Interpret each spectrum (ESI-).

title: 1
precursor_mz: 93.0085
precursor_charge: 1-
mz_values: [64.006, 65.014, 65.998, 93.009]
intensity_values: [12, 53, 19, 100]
annotation: [null, "C3HN2- (CO lost)", "C3NO- (HCN lost)", "C4HN2O- precursor"]
[M-H]- of C4H2N2O; best candidate, uncertain: 2-(hydroxymethylidene)propanedinitrile, N#CC(C#N)=CO. (p = 0.52). Observed at 21 s. Collision energy 57.
Possible structures for C4H2N2O [M-H]- (probability): 2-(hydroxymethylidene)propanedinitrile, N#CC(C#N)=CO 52%; not listed 48%

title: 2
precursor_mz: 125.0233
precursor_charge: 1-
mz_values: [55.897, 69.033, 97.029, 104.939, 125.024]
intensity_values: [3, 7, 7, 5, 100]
annotation: [null, "C4H5O- (C2O2 lost)", "C5H5O2- (CO lost)", null, "C6H5O3- precursor"]
C6H5O3-; most likely C6H6O3 as [M-H]-. No structure assigned. (p = 0.89). Observed at 22 s. Collision energy 57.
Possible structures for C6H6O3 [M-H]- (probability): Hydroxyquinol, Oc1ccc(O)c(O)c1 16%; 3-hydroxy-5-methylpyran-2-one, Cc1coc(=O)c(O)c1 5%; 2,3-Dimethylmaleic anhydride, CC1=C(C)C(=O)OC1=O 5%; 5-hydroxyl methyl furfural, Cc1cc(O)oc1C=O 4%; not listed 70%

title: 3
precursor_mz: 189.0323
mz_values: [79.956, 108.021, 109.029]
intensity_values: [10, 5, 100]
Tentative formulas, best first: C7H10O4P-, score 0.17. The spectrum may be mixed. Observed at 22 s. Collision energy 57.

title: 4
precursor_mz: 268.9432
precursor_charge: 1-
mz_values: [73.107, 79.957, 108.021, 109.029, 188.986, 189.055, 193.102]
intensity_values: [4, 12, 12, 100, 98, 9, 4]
annotation: [null, null, null, "C6H5O2-", "C6H5O5S- (SO3 lost)", null, null]
C6H5O8S2-; most likely C6H6O8S2 as [M-H]-. No structure assigned. (p = 0.75). Observed at 22 s. Collision energy 57.
Possible structures for C6H6O8S2 [M-H]- (probability): Tiron free acid, O=S(=O)(O)c1cc(O)c(O)c(S(=O)(=O)O)c1 18%; persilic acid, O=S(=O)(O)c1cc(O)c(S(=O)(=O)O)cc1O 12%; 4,6-dihydroxybenzene-1,3-disulfonic acid, O=S(=O)(O)c1cc(S(=O)(=O)O)c(O)cc1O 3%; not listed 67%

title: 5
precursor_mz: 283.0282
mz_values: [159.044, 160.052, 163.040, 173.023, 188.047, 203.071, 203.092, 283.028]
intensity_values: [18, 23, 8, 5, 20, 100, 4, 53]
Precursor loses SO3 to 203.071. Tentative formulas, best first: C12H11O6S-, score 0.75. The first would be C12H12O6S as [M-H]-. Assuming C12H11O6S-: fragment formulas: 203.071 C12H11O3-, 163.040 C9H7O3-, 159.044 C10H7O2-. Observed at 23 s. Collision energy 57.

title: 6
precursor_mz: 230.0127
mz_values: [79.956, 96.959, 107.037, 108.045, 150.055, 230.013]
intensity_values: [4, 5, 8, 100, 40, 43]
annotation: [null, "HO4S- hydrogen sulfate", null, "C6H6NO-", "C8H8NO2- from *Oc1ccccc1NC(C)=O", "C8H8NO5S- precursor"]
[M-H]- of C8H9NO5S, probably 2-Hydroxyacetanilide sulfate, CC(=O)Nc1ccccc1OS(=O)(=O)O. Class: Organic sulfuric acids and derivatives. (p = 0.76). Observed at 23 s. Collision energy 57.
Possible structures for C8H9NO5S [M-H]- (probability): 2-Hydroxyacetanilide sulfate, CC(=O)Nc1ccccc1OS(=O)(=O)O 76%; not listed 24%

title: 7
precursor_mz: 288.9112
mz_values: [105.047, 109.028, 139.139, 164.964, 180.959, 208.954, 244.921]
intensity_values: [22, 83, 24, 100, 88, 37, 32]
Likely inorganic or metal-containing ion. (p = 0.80) The spectrum may be mixed. Observed at 23 s. Collision energy 57.

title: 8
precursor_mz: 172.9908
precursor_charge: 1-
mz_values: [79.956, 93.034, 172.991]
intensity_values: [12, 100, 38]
annotation: [null, "C6H5O- (SO3 lost)", "C6H5O4S- precursor"]
C6H5O4S-; most likely C6H6O4S as [M-H]-. No structure assigned. (p = 0.87). Observed at 23 s. Collision energy 57.
Possible structures for C6H6O4S [M-H]- (probability): O-phenolsulfonic acid, O=S(=O)(O)c1ccccc1O 20%; Phenylsulfate, O=S(=O)(O)Oc1ccccc1 18%; Phenolsulfonic acid, O=S(=O)(O)c1ccc(O)cc1 9%; m-Phenolsulfonic acid, O=S(=O)(O)c1cccc(O)c1 9%; 4-oxocyclohexa-1,5-diene-1-sulfonic acid, O=C1C=CC(S(=O)(=O)O)=CC1 8%; not listed 36%

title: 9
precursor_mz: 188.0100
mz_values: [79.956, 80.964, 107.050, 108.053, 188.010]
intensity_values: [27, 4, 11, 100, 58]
The ion is C7H7O4S-. What was isolated is the M+1 isotope of that ion. Observed at 24 s. Collision energy 57.

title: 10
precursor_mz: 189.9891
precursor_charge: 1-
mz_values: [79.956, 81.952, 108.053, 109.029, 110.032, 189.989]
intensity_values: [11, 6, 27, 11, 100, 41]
The ion is C6H5O5S-. What was isolated is the M+1 isotope of that ion. Observed at 24 s. Collision energy 57.

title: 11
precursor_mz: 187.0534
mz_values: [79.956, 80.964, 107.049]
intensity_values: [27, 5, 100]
Tentative formulas, best first: C7H11N2O2S-, score 0.37. The spectrum may be mixed. Observed at 24 s. Collision energy 57.

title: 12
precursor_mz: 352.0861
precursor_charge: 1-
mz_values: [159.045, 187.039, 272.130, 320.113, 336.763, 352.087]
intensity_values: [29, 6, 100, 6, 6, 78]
Precursor loses SO3 to 272.130. Tentative formulas, best first: C16H18NO6S-, score 0.52. The first would be C16H19NO6S as [M-H]-. Assuming C16H18NO6S-: fragments: 320.113 C16H18NO6-, 272.130 C16H18NO3-, 187.039 C11H7O3-, 159.045 C10H7O2-. Observed at 24 s. Collision energy 57.

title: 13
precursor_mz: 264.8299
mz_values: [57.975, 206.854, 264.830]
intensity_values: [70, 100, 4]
Likely inorganic or metal-containing ion. (p = 0.65). Observed at 25 s. Collision energy 57.

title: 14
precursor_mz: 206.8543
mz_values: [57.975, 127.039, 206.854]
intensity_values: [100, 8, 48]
Likely inorganic or metal-containing ion. (p = 0.65). Observed at 25 s. Collision energy 57.

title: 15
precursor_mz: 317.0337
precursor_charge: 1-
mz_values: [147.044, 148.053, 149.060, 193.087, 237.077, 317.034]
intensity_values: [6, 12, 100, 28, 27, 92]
Reads as calcium adduct ion (CaC14H13O6-). (p = 0.52). Observed at 26 s. Collision energy 57.

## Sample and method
Instrument: Thermo Q Exactive HF hybrid Orbitrap
Study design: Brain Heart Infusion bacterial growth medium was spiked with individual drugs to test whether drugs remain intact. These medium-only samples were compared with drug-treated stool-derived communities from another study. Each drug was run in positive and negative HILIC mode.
This injection: material: bacterial growth medium; medium: Brain Heart Infusion; run type: medium control; chromatography: HILIC; ACQUITY UPLC BEH Amide (150 x 2.1mm,1.7um)
Title: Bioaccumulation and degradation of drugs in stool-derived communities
